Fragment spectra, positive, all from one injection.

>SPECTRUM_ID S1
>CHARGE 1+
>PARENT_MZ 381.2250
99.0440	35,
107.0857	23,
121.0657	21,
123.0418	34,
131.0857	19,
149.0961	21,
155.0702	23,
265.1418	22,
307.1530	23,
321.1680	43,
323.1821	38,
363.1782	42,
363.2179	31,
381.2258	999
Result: Best ion formula, uncertain: C19H34NaO6+. A better scan would help confirm this. Retention time: 3.2 min.
Fragment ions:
99.0440 = C5H7O2+
107.0857 = C8H11+
121.0657 = C8H9O+
123.0418 = C5H8NaO2+
131.0857 = C10H11+
149.0961 = C10H13O+
155.0702 = C8H11O3+
265.1418 = C13H22NaO4+ (loss of C6H12O2)
321.1680 = C16H26NaO5+ (loss of C3H8O)
323.1821 = C16H28NaO5+ (loss of C3H6O)
381.2258 = C19H34NaO6+ (precursor)

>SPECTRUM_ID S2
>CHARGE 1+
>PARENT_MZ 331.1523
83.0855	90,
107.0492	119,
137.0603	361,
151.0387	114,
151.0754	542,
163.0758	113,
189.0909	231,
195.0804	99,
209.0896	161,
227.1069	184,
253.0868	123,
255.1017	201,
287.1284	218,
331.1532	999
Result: Low-mass fragments fit 151.0754 C9H11O2+, 107.0492 C7H7O+, 83.0855 C6H11+. Retention time: 3.2 min.

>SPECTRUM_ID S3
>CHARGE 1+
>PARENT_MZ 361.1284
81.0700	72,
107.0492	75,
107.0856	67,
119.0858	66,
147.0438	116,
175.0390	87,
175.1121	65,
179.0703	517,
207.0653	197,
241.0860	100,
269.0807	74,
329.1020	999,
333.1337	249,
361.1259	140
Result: Likely formula C19H20O7 ([M+H]+, ion C19H21O7+). Retention time: 3.5 min.
Fragment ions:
81.0700 = C6H9+
107.0492 = C7H7O+
107.0856 = C8H11+
119.0858 = C9H11+
147.0438 = C9H7O2+
175.0390 = C10H7O3+ (loss of C9H14O4)
175.1121 = C12H15O+ (loss of C7H6O6)
179.0703 = C10H11O3+ (loss of C9H10O4)
207.0653 = C11H11O4+ (loss of C8H10O3)
241.0860 = C15H13O3+ (loss of C4H8O4)
269.0807 = C16H13O4+ (loss of C3H8O3)
329.1020 = C18H17O6+ (loss of CH4O)
333.1337 = C18H21O6+ (loss of CO)
361.1259 = C19H21O7+ (precursor)

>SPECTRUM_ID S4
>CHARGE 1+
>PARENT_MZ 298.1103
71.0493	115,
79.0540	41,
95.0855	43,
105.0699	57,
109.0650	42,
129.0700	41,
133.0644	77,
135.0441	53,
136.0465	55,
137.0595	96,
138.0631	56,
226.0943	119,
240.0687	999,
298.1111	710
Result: Best ion formula, uncertain: C14H20NO4S+. Retention time: 3.7 min.
Fragment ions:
71.0493 = C4H7O+
79.0540 = C6H7+
95.0855 = C7H11+
105.0699 = C8H9+ (loss of C6H11NO4S)
109.0650 = C7H9O+ (loss of C7H11NO3S)
129.0700 = C10H9+ (loss of C4H11NO4S)
133.0644 = C9H9O+ (loss of C5H11NO3S)
135.0441 = C8H7O2+ (loss of C6H13NO2S)
137.0595 = C8H9O2+ (loss of C6H11NO2S)
240.0687 = C11H14NO3S+ (loss of C3H6O)
298.1111 = C14H20NO4S+ (precursor)

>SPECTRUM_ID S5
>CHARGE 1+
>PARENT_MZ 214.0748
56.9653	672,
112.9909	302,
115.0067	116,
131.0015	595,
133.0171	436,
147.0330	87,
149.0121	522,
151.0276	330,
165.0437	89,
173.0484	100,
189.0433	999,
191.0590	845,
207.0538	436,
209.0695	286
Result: Probably not a sample metabolite as such: calcium adduct ion, CaC8H16NO3+. Retention time: 3.8 min.

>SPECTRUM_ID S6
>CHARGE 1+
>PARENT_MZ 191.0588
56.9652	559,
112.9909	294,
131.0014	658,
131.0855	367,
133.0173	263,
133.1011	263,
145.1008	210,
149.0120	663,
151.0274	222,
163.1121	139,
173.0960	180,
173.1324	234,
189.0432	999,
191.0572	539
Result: Probably not a sample metabolite as such: calcium adduct ion, CaC6H15O4+. Retention time: 3.8 min.

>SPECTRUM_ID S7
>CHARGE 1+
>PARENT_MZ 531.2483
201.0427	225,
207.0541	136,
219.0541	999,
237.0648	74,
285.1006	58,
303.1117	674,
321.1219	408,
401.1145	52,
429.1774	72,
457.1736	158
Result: Formula candidates: C23H39N4O8S+ (86% of fragment height). Retention time: 4.4 min.

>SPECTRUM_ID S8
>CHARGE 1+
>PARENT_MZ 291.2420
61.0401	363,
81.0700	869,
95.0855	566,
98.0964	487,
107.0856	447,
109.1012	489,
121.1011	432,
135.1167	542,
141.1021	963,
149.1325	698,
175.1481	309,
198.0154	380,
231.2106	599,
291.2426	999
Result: Best ion formula, uncertain: C18H31N2O+. Retention time: 4.9 min.
Fragment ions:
81.0700 = C6H9+
95.0855 = C7H11+ (loss of C11H20N2O)
98.0964 = C6H12N+ (loss of C12H19NO)
107.0856 = C8H11+ (loss of C10H20N2O)
109.1012 = C8H13+ (loss of C10H18N2O)
121.1011 = C9H13+ (loss of C9H18N2O)
135.1167 = C10H15+ (loss of C8H16N2O)
141.1021 = C7H13N2O+ (loss of C11H18)
149.1325 = C11H17+ (loss of C7H14N2O)
175.1481 = C13H19+ (loss of C5H12N2O)
231.2106 = C17H27+ (loss of CH4N2O)
291.2426 = C18H31N2O+ (precursor)

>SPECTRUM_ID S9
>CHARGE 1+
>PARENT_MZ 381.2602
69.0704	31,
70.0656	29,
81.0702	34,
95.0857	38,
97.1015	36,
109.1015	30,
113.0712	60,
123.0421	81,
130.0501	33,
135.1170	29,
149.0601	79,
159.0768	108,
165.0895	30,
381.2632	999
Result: Low-mass fragments fit 159.0768 C6H11N2O3+, 135.1170 C10H15+, 130.0501 C5H8NO3+, 113.0712 C5H9N2O+, 109.1015 C8H13+, 97.1015 C7H13+, 95.0857 C7H11+, 81.0702 C6H9+, 70.0656 C4H8N+, 69.0704 C5H9+. Often a marker: 70.0656 (proline immonium); isomers are possible. Retention time: 5.0 min.

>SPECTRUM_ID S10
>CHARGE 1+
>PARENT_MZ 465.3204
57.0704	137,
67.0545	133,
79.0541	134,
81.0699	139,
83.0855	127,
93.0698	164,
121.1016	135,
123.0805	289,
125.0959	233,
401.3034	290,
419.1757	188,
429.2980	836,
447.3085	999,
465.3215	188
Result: The ion is C27H45O6+. Retention time: 5.1 min.

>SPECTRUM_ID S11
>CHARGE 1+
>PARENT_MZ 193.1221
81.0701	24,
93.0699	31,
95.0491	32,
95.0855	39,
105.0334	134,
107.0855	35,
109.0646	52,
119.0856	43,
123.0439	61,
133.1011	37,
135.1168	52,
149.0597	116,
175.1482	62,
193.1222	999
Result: Likely formula C12H16O2 ([M+H]+, ion C12H17O2+). Retention time: 5.2 min.
Fragment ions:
81.0701 = C6H9+ (loss of C6H8O2)
93.0699 = C7H9+ (loss of C5H8O2)
95.0491 = C6H7O+ (loss of C6H10O)
95.0855 = C7H11+ (loss of C5H6O2)
105.0334 = C7H5O+ (loss of C5H12O)
107.0855 = C8H11+ (loss of C4H6O2)
109.0646 = C7H9O+ (loss of C5H8O)
119.0856 = C9H11+ (loss of C3H6O2)
123.0439 = C7H7O2+ (loss of C5H10)
133.1011 = C10H13+ (loss of C2H4O2)
135.1168 = C10H15+ (loss of C2H2O2)
149.0597 = C9H9O2+ (loss of C3H8)
193.1222 = C12H17O2+ (precursor)
Candidates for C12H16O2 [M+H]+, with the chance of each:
Isoamyl benzoate, CC(C)CCOC(=O)c1ccccc1, p=0.07
Dimethylbenzylcarbinyl acetate, CC(=O)OC(C)(C)Cc1ccccc1, p=0.05
something else, p=0.88

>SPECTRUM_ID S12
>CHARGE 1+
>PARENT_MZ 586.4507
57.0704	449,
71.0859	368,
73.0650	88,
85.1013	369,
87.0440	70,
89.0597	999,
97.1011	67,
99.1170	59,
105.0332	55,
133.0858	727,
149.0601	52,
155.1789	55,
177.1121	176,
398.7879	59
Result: Tentatively CCCCCCCCCCCOCCOCCOCCOCCOCCOCCOCCOCCOCCO or a related isomer (C29H60O10, [M+NH4]+). Class: Organooxygen compounds. Retention time: 5.3 min.
Fragment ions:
57.0704 = C4H9+
71.0859 = C5H11+
73.0650 = C4H9O+
85.1013 = C6H13+
87.0440 = C4H7O2+
89.0597 = C4H9O2+
97.1011 = C7H13+
99.1170 = C7H15+
105.0332 = C7H5O+
133.0858 = C6H13O3+
149.0601 = C9H9O2+
155.1789 = C11H23+
177.1121 = C8H17O4+
Candidates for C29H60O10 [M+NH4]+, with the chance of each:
CCCCCCCCCCCOCCOCCOCCOCCOCCOCCOCCOCCOCCO, p=0.60
something else, p=0.40

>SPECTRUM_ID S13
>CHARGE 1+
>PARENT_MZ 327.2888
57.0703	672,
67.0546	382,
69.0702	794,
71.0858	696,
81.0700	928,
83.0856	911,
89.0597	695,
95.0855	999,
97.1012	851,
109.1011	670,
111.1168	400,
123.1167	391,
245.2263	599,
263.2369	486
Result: Likely formula C20H38O3 ([M+H]+, ion C20H39O3+). Class: Fatty Acyls. Retention time: 5.8 min.
Fragment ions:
57.0703 = C4H9+
67.0546 = C5H7+
69.0702 = C5H9+
71.0858 = C5H11+
81.0700 = C6H9+
83.0856 = C6H11+
95.0855 = C7H11+
97.1012 = C7H13+
109.1011 = C8H13+
111.1168 = C8H15+
123.1167 = C9H15+
245.2263 = C18H29+ (loss of C2H10O3)
263.2369 = C18H31O+ (loss of C2H8O2)
Candidates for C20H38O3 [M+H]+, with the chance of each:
ethyl 8-(3-octyloxiran-2-yl)octanoate, CCCCCCCCC1OC1CCCCCCCC(=O)OCC, p=0.14
something else, p=0.86

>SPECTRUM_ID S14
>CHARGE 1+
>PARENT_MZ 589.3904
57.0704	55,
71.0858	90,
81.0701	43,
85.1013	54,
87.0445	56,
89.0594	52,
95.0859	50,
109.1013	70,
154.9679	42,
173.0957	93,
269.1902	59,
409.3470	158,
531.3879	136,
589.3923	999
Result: Likely formula C29H58O10 ([M+Na]+, ion C29H58NaO10+). Another ion of the same compound would help confirm this. Retention time: 5.9 min.
Fragment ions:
57.0704 = C4H9+
71.0858 = C5H11+
81.0701 = C6H9+
85.1013 = C6H13+
87.0445 = C4H7O2+
89.0594 = C4H9O2+
95.0859 = C7H11+
109.1013 = C8H13+
173.0957 = C12H13O+
269.1902 = C19H25O+
589.3923 = C29H58NaO10+ (precursor)

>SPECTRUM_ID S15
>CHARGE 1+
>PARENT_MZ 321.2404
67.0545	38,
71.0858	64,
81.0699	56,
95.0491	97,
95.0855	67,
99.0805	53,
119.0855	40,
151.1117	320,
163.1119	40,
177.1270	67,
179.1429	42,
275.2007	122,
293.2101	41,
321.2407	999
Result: Likely formula C20H32O3 ([M+H]+, ion C20H33O3+). Retention time: 6.0 min.
Fragment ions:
67.0545 = C5H7+
71.0858 = C5H11+
81.0699 = C6H9+
95.0491 = C6H7O+
95.0855 = C7H11+
99.0805 = C6H11O+
119.0855 = C9H11+
151.1117 = C10H15O+ (loss of C10H18O2)
163.1119 = C11H15O+ (loss of C9H18O2)
177.1270 = C12H17O+ (loss of C8H16O2)
179.1429 = C12H19O+ (loss of C8H14O2)
275.2007 = C18H27O2+ (loss of C2H6O)
293.2101 = C18H29O3+ (loss of C2H4)
321.2407 = C20H33O3+ (precursor)

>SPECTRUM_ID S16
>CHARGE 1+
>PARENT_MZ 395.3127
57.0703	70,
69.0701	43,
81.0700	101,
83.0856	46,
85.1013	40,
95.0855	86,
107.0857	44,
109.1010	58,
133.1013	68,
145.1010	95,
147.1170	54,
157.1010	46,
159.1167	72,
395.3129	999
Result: Formula candidates: C22H44NaO4+ (100% of fragment height). Low-mass fragments fit 159.1167 C12H15+, 157.1010 C12H13+, 147.1170 C11H15+, 145.1010 C11H13+, 133.1013 C10H13+, 109.1010 C8H13+, 107.0857 C8H11+, 95.0855 C7H11+, 85.1013 C6H13+, 83.0856 C6H11+, 81.0700 C6H9+, 69.0701 C5H9+, 57.0703 C4H9+. Retention time: 6.4 min.

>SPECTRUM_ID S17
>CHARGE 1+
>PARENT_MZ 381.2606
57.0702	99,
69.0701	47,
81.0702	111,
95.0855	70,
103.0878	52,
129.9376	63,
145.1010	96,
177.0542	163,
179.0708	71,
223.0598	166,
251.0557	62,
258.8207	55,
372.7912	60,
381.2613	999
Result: Best ion formula, uncertain: C20H38NaO5+. Another ion of the same compound would help confirm this. Retention time: 6.6 min.

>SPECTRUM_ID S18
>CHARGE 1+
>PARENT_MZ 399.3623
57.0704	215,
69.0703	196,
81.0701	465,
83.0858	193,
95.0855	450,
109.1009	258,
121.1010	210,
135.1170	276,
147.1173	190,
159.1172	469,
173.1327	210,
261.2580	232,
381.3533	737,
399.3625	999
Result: The ion is C28H47O+. Retention time: 6.8 min.
Fragment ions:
57.0704 = C4H9+
69.0703 = C5H9+
81.0701 = C6H9+
83.0858 = C6H11+
95.0855 = C7H11+
109.1009 = C8H13+
121.1010 = C9H13+
135.1170 = C10H15+
147.1173 = C11H15+
159.1172 = C12H15+
173.1327 = C13H17+
261.2580 = C19H33+ (loss of C9H14O)
399.3625 = C28H47O+ (precursor)

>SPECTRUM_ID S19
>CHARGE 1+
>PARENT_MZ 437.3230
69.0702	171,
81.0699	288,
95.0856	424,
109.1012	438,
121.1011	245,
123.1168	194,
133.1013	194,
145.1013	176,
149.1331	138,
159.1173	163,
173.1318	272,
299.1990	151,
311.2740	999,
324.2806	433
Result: Formula candidates: C30H45S+ (75% of fragment height). Low-mass fragments fit 145.1013 C11H13+, 133.1013 C10H13+, 123.1168 C9H15+, 121.1011 C9H13+, 109.1012 C8H13+, 95.0856 C7H11+, 81.0699 C6H9+, 69.0702 C5H9+. Retention time: 6.8 min.

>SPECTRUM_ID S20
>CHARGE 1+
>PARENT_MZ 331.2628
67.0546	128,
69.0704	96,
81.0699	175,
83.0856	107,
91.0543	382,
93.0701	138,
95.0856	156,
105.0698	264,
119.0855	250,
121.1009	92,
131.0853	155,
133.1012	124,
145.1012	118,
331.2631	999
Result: Likely formula C22H34O2 ([M+H]+, ion C22H35O2+). Class: Fatty Acyls. Retention time: 7.1 min.
Fragment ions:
67.0546 = C5H7+
69.0704 = C5H9+
81.0699 = C6H9+
83.0856 = C6H11+
91.0543 = C7H7+
93.0701 = C7H9+
95.0856 = C7H11+
105.0698 = C8H9+
119.0855 = C9H11+
121.1009 = C9H13+
131.0853 = C10H11+
133.1012 = C10H13+ (loss of C12H22O2)
145.1012 = C11H13+ (loss of C11H22O2)
331.2631 = C22H35O2+ (precursor)

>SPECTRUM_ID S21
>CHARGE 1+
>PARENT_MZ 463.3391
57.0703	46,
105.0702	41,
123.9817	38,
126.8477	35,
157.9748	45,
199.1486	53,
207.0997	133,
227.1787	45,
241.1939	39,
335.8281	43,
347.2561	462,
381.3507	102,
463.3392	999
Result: Formula candidates: C26H48NaO5+ (59% of fragment height). Low-mass fragments fit 105.0702 C8H9+, 57.0703 C4H9+. Retention time: 7.1 min.

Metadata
Organism or sample type: Homo sapiens
Instrument: Q Exactive
Treatment: bacteriophage therapy with antibiotics
Method: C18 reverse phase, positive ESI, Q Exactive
Time: day 19
Extract: ethanol-water (1:1)
Material: skin swab
Clinical group: Staphylococcus aureus device infection
Project: Bacteriophage
MassIVE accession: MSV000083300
